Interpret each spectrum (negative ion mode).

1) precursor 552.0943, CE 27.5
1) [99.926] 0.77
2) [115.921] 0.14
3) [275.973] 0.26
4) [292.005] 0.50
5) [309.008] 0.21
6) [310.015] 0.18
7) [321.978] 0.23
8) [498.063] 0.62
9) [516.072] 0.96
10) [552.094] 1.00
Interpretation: Neutral losses: 2 H2O to 516.072, 3 H2O to 498.063. No confident formula. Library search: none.

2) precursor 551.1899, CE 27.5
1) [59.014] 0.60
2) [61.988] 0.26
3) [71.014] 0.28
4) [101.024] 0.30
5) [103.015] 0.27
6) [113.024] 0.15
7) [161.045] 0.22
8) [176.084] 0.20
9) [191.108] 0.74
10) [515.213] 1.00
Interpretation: Ion formula probably C24H36ClO12-. (p = 0.63).
Assigned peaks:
- 59.014 = C2H3O2-
- 71.014 = C3H3O2-
- 101.024 = C4H5O3-
- 113.024 = C5H5O3-
- 161.045 = C6H9O5-
- 176.084 = C11H12O2-•
- 191.108 = C12H15O2-
- 515.213 = C24H35O12-

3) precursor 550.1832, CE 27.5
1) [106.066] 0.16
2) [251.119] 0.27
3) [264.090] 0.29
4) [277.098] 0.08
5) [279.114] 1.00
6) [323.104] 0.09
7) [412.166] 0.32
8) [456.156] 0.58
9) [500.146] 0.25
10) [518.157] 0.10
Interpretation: Neutral losses: CH4O to 518.157. Candidate ion formulas, none certain: C28H28N3O9-, score 0.68. Top candidate: [M-H]- of C28H29N3O9. If C28H28N3O9-: main product ions: 518.157 C27H24N3O8-, 500.146 C27H22N3O7-, 456.156 C26H22N3O5-, 412.166 C25H22N3O3-, 323.104 C18H15N2O4-, 279.114 C17H15N2O2-, 277.098 C17H13N2O2-, 251.119 C16H15N2O-, 106.066 C7H8N-. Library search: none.

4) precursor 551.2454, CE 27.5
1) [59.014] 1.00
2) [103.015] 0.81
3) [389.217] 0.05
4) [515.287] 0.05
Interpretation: Candidate ion formulas, none certain: C23H39N2O13-, score 0.80. If C23H39N2O13-: main product ions: 103.015 C2H3N2O3-, 59.014 C2H3O2-. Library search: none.

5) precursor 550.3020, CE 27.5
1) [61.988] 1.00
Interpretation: Ion formula probably C29H44NO9-. (p = 0.58).

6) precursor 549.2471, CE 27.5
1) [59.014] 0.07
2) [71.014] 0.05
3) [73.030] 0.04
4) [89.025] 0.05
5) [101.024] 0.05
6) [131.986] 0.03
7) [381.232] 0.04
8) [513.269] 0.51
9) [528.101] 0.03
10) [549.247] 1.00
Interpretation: C26H42ClO10-; most likely C26H42O10 as [M+Cl]-. No structure assigned. (p = 0.88).
Assigned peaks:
- 59.014 = C2H3O2-
- 71.014 = C3H3O2-
- 73.030 = C3H5O2-
- 89.025 = C3H5O3-
- 101.024 = C4H5O3-
- 513.269 = C26H41O10-
- 549.247 = C26H42ClO10- precursor

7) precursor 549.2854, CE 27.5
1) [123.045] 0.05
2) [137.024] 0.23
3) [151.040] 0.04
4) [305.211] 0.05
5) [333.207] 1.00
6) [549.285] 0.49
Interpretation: Ion formula probably C33H41O7-. (p = 0.65).
Assigned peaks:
- 123.045 = C7H7O2-
- 137.024 = C7H5O3-
- 151.040 = C8H7O3-
- 333.207 = C20H29O4-
- 549.285 = C33H41O7- precursor

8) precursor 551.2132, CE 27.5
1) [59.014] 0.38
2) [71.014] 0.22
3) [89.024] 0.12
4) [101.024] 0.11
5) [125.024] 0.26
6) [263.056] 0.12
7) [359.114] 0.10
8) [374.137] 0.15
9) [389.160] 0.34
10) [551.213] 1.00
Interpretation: Tentatively COc1cc(C2c3c(cc(OC)c(O)c3OC)CC(CO)C2COC2OC(CO)C(O)C(O)C2O)ccc1O or a related isomer (C27H36O12, [M-H]-). (p = 0.51).
Assigned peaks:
- 59.014 = C2H3O2-
- 71.014 = C3H3O2-
- 89.024 = C3H5O3-
- 101.024 = C4H5O3-
- 125.024 = C6H5O3-
- 263.056 = C13H11O6-
- 359.114 = C19H19O7-
- 374.137 = C20H22O7-•
- 389.160 = C21H25O7-
- 551.213 = C27H35O12- precursor

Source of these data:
Species named by the depositors: Ardisia japonica
Instrument: Q Exactive
Project: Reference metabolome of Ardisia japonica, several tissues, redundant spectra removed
